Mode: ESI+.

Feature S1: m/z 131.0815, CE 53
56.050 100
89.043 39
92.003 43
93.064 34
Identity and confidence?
Likely formula C5H10N2O2 ([M+H]+, ion C5H11N2O2+). The spectrum may be mixed. Retention 16.1 min.

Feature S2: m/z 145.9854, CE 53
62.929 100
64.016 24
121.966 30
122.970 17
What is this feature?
Reads as inorganic or metal-containing ion. (p = 0.80). Retention 16.0 min.

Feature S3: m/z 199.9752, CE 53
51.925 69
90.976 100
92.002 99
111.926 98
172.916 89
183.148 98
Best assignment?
Reads as inorganic or metal-containing ion. (p = 0.65). Retention 16.0 min.

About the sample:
Mass spectrometer: Thermo Q Exactive Orbitrap
Run type: blank
Study: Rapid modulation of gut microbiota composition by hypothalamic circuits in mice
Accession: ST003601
